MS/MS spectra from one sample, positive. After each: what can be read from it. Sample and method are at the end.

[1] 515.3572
93.0700=72 (C7H9+), 121.0648=999 (C8H9O+), 133.0859=665, 147.0804=340 (C10H11O+), 149.0959=108 (C10H13O+), 165.0909=444 (C10H13O2+), 177.1121=71, 209.1170=65 (C12H17O3+),
233.1898=924 (C16H25O+), 277.2162=526 (C18H29O2+)
Tentatively CC(C)(C)CC(C)(C)c1ccc(OCCOCCOCCOCCOCCOCCOCCO)cc1 (C28H50O8, [M+H]+). Likely class: Benzene and substituted derivatives. Estimated probability 0.67. Observed at 877 s.
Possible structures for C28H50O8 [M+H]+ (probability): 0.67 CC(C)(C)CC(C)(C)c1ccc(OCCOCCOCCOCCOCCOCCOCCO)cc1; 0.03 CCCCCCCCc1ccc(OCCOCCOCCOCCOCCOCCOCCO)cc1; 0.30 other

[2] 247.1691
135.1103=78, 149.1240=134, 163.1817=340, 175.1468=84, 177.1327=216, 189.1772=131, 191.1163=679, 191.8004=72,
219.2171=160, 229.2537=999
Composition C16H23O2+; not identified further. A better scan would help confirm this. Much of the strong signal is not assigned to this ion. Observed at 832 s.

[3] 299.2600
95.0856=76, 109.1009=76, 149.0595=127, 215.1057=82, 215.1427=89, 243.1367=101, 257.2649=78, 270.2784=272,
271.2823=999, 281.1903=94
Small ions: 95.0856 C7H11+. Observed at 932 s.

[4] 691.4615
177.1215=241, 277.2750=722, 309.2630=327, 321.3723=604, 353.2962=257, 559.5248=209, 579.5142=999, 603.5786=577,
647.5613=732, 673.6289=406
Composition C36H67O12+; not identified further. A better scan would help confirm this. Much of the strong signal is not assigned to this ion. Observed at 827 s.

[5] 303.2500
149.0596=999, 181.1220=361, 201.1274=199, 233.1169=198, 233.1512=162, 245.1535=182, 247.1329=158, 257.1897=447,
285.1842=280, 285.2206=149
No annotation. Observed at 829 s.

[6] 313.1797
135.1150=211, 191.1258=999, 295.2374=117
Composition C20H25O3+; not identified further. A better scan would help confirm this. Much of the strong signal is not assigned to this ion. Observed at 876 s.

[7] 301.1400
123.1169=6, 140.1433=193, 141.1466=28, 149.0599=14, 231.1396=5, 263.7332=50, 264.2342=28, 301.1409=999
Tentative composition C16H22NaO4+. This ion alone may not settle the call. Observed at 900 s.

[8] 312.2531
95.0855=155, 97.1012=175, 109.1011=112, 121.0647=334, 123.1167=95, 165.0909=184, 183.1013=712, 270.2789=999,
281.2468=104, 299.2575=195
Small ions: 123.1167 C9H15+, 109.1011 C8H13+, 97.1012 C7H13+, 95.0855 C7H11+. Observed at 961 s.

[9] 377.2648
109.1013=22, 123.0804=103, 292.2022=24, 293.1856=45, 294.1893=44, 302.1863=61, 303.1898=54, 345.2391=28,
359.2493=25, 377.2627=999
Losses from the precursor: CH4O to 345.2391. Small ions: 109.1013 C8H13+. Observed at 946 s.

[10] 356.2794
121.0647=362 (C8H9O+), 133.0859=172, 139.0751=60 (C8H11O2+), 147.0803=36, 165.0908=500 (C10H13O2+), 183.1019=25, 209.1169=46, 227.1275=999 (C12H19O4+),
320.2556=116
Tentatively CC(C)(C)CC(C)(C)c1ccc(OCCOCCOCCO)cc1 (C20H34O4, [M+NH4]+). Likely class: Benzene and substituted derivatives. Estimated probability 0.65. Observed at 940 s.
Possible structures for C20H34O4 [M+NH4]+ (probability): 0.65 CC(C)(C)CC(C)(C)c1ccc(OCCOCCOCCO)cc1; 0.06 CCCCCC(C)(C)c1ccc(OCCOCCOCCO)cc1; 0.29 other

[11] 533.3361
121.0648=291 (C8H9O+), 133.0860=999 (C6H13O3+), 134.0892=235, 165.0908=374 (C10H13O2+), 177.1119=228 (C8H17O4+), 233.1898=175 (C16H25O+), 234.1935=227, 277.2165=299 (C18H29O2+),
278.2195=517, 404.2360=242
Composition C24H55O8P2+; not identified further. A better scan would help confirm this. Estimated probability 0.91. Observed at 867 s.
Possible structures for C12H27O4P [2M+H]+ (probability): 0.30 Tributyl phosphate, CCCCOP(=O)(OCCCC)OCCCC; 0.07 Triisobutyl phosphate, CC(C)COP(=O)(OCC(C)C)OCC(C)C; 0.63 other

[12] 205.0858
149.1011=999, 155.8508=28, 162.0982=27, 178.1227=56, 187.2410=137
Tentative composition C12H13O3+. A better scan would help confirm this. Much of the strong signal is not assigned to this ion. Observed at 875 s.

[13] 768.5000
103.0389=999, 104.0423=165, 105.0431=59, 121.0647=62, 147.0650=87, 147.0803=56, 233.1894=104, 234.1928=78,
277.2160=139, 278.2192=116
C38H72NO14+; most likely C38H68O14 as [M+NH4]+. No structure assigned. The selected precursor is its M+2 isotope peak. Estimated probability 0.71. Observed at 919 s.

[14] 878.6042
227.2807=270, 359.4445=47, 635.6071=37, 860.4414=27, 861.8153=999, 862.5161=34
Composition C42H88NO17+; not identified further. A better scan would help confirm this. Much of the strong signal is not assigned to this ion. Observed at 882 s.

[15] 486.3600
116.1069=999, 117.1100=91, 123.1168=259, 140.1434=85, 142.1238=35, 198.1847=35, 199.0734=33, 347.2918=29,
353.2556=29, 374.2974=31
Small ions: 140.1434 C9H18N+, 123.1168 C9H15+. Tentative formulas, best first: C27H52NO4S+, score 0.35. Observed at 900 s.

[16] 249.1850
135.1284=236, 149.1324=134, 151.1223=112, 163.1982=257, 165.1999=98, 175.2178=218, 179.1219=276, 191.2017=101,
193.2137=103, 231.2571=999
Composition C16H25O2+; not identified further. A better scan would help confirm this. Much of the strong signal is not assigned to this ion. Observed at 921 s.

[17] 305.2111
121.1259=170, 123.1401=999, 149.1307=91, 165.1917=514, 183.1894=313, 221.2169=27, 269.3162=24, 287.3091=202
Composition C19H29O3+; not identified further. A better scan would help confirm this. Much of the strong signal is not assigned to this ion. Observed at 953 s.

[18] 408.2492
205.0968=41 (C11H13N2O2+), 222.1235=375 (C11H16N3O2+), 223.1075=749 (C11H15N2O3+), 288.1707=22, 306.1812=999 (C16H24N3O3+), 307.1650=54 (C16H23N2O4+), 324.1917=578 (C16H26N3O4+ (loss of C5H8O)), 372.2278=441 (C21H30N3O3+ (loss of 2 H2O)),
390.2386=722 (C21H32N3O4+ (loss of H2O)), 408.2488=207 (precursor)
Tentative composition C21H34N3O5+. Estimated probability 0.83. Observed at 867 s.

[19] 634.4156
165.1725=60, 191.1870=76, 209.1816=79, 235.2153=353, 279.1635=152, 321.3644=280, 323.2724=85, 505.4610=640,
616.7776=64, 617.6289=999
Composition C32H60NO11+; not identified further. A better scan would help confirm this. Much of the strong signal is not assigned to this ion. Observed at 961 s.

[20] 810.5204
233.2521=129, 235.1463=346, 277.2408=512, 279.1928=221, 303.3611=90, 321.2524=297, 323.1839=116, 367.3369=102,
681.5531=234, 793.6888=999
Composition C40H76NO15+; not identified further. A better scan would help confirm this. Observed at 899 s.

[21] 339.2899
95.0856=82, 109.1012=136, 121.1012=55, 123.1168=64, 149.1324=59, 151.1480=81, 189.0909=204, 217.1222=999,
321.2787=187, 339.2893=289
Composition C21H39O3+; not identified further. Much of the strong signal is not assigned to this ion. Observed at 956 s.

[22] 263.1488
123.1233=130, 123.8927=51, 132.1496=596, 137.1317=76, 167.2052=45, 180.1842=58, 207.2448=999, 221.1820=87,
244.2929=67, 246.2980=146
Small ions: 132.1496 C6H18N3+. Observed at 964 s.

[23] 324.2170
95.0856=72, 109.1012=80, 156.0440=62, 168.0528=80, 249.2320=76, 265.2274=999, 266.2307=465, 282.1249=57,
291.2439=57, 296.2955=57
Tentative composition C18H30NO4+. A better scan would help confirm this. Much of the strong signal is not assigned to this ion. Observed at 844 s.

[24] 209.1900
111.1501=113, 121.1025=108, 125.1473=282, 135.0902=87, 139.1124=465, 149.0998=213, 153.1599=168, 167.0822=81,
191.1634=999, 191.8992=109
Composition C14H25O+; not identified further. A better scan would help confirm this. Much of the strong signal is not assigned to this ion. Observed at 852 s.

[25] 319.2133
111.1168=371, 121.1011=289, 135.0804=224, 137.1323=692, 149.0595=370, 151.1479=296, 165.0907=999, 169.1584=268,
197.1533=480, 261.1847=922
Small ions: 151.1479 C11H19+, 137.1323 C10H17+, 121.1011 C9H13+, 111.1168 C8H15+. Observed at 940 s.

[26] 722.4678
103.0390=999 (C4H7O3+), 121.0648=95 (C8H9O+), 133.0859=61 (C6H13O3+), 147.0651=97 (C6H11O4+), 147.0804=73 (C10H11O+), 165.0909=97 (C10H13O2+), 209.1168=29, 233.1898=229 (C16H25O+),
235.1175=38, 277.2162=301 (C18H29O2+)
Tentatively CC(C)(C)CC(C)(C)c1ccc(OCCOCCOCCOCCOCCOCCOCCOCCOCCOCCOCC(=O)O)cc1 (C36H64O13, [M+NH4]+). Estimated probability 0.54. Observed at 925 s.
Possible structures for C36H64O13 [M+NH4]+ (probability): 0.54 CC(C)(C)CC(C)(C)c1ccc(OCCOCCOCCOCCOCCOCCOCCOCCOCCOCCOCC(=O)O)cc1; 0.14 CCCCCCCCc1ccc(OCCOCCOCCOCCOCCOCCOCCOCCOCCOCCOCC(=O)O)cc1; 0.32 other

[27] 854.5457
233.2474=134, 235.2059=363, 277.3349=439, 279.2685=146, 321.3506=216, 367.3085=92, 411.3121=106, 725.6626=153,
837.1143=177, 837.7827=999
Composition C42H80NO16+; not identified further. A better scan would help confirm this. Much of the strong signal is not assigned to this ion. Observed at 880 s.

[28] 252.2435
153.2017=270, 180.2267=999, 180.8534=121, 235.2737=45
Composition C15H30N3+; not identified further. A better scan would help confirm this. Much of the strong signal is not assigned to this ion. Observed at 958 s.

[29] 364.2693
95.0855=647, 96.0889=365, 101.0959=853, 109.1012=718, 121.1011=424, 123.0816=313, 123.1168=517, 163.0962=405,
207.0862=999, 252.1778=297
Small ions: 123.1168 C9H15+, 121.1011 C9H13+, 109.1012 C8H13+, 95.0855 C7H11+. Tentative formulas, best first: C18H38NO6+, score 0.43. Observed at 945 s.

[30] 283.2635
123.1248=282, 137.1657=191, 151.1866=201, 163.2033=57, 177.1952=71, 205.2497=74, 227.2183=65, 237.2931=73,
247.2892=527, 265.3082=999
Composition C18H35O2+; not identified further. A better scan would help confirm this. Much of the strong signal is not assigned to this ion. Observed at 959 s.

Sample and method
Sample origin: Homo sapiens
Instrument: LTQ Orbitrap Velos
Material: primary human airway epithelial cells
Method: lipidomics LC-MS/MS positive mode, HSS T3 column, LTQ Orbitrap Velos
Treatment: mock infection
Time: 0 h
Project: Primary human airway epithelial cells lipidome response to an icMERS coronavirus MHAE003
